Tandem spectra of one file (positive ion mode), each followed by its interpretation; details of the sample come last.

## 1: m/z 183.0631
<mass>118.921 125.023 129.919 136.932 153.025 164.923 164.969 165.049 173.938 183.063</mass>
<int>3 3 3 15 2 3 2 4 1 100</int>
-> Likely inorganic or metal-containing ion. A better scan would help confirm this. It comes off at 252 s.

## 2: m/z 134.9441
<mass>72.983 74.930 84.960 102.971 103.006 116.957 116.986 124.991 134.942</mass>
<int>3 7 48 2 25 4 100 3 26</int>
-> Likely inorganic or metal-containing ion. It comes off at 253 s.

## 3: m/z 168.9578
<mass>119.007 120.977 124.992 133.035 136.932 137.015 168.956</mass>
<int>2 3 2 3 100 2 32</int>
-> Likely inorganic or metal-containing ion. It comes off at 256 s.

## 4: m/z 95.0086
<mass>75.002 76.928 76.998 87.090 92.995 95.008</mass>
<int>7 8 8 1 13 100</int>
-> Neutral losses: H2O to 76.998, HF to 75.002. It comes off at 257 s.

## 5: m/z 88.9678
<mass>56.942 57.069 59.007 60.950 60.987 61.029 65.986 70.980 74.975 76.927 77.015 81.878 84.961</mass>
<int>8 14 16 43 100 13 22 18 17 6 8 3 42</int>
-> Likely inorganic or metal-containing ion. It comes off at 259 s.

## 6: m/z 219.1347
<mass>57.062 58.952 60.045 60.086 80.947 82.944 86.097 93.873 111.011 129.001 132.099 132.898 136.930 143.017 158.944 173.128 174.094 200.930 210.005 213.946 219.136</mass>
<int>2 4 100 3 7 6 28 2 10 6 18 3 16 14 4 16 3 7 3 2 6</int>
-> [M+H]+ of C9H18N2O4; a weak lead is Serylleucine, CC(C)CC(NC(=O)C(N)CO)C(=O)O or something close to it. Class: Carboxylic acids and derivatives. A better scan would help confirm this. It comes off at 260 s.
Peak formulas, by exact mass: 60.045: C2H6NO+; 86.097: C5H12N+; 173.128: C8H17N2O2+ (loss of CH2O2); 219.136: precursor
Chance of each structure for C9H18N2O4 [M+H]+: Serylleucine, CC(C)CC(NC(=O)C(N)CO)C(=O)O (0.39); something else (0.61)

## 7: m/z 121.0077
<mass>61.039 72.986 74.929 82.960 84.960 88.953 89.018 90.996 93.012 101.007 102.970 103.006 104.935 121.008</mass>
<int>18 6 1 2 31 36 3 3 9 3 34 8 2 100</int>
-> Likely inorganic or metal-containing ion. It comes off at 260 s.

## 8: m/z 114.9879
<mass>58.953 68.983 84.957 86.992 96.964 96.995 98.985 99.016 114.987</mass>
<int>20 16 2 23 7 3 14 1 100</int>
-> Neutral losses: CO to 86.992, CH2O2 to 68.983. It comes off at 262 s.

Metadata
Organism: Mus musculus
MS platform: 6545 Q-TOF LC/MS
Preparation in this study: BALF extracted with chloroform-methanol-water (1:3:1); LC-MS/MS on Agilent 6545 Q-TOF, Poroshell 120 SB-C18 column (2.1 x 100 mm, 2.7 um), positive electrospray.
Sample metadata: treatment: IL-4 engineered extracellular vesicles; material: bronchoalveolar lavage fluid; latitude and longitude as deposited: 40.00 N, 83.02 W; health: ARDS (acute respiratory distress syndrome); extract: chloroform-methanol-water (1:3:1)
Data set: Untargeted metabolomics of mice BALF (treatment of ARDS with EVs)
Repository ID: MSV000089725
